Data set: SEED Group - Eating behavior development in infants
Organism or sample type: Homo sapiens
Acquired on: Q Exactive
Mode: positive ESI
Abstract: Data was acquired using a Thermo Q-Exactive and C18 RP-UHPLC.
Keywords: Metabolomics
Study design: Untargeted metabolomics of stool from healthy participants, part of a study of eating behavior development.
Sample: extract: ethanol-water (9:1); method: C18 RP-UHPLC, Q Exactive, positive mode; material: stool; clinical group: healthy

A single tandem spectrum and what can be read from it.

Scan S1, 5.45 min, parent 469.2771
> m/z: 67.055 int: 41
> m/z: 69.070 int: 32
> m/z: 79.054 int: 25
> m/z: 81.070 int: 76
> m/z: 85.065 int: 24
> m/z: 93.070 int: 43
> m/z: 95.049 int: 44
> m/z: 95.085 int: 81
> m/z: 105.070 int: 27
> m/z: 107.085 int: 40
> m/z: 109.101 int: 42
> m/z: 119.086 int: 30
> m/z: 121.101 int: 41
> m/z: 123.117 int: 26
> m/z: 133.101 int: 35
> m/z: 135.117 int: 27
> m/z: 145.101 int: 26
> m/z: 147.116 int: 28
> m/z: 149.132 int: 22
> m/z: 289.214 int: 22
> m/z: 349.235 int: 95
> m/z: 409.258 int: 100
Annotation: Precursor loses C6H12O6 to 289.214. By mass alone: 149.132 C11H17+, 147.116 C11H15+, 145.101 C11H13+, 135.117 C10H15+, 133.101 C10H13+, 123.117 C9H15+, 121.101 C9H13+, 119.086 C9H11+, 109.101 C8H13+, 107.085 C8H11+, 105.070 C8H9+, 95.085 C7H11+, 95.049 C6H7O+, 93.070 C7H9+, 85.065 C5H9O+, 81.070 C6H9+, 79.054 C6H7+, 69.070 C5H9+, 67.055 C5H7+.
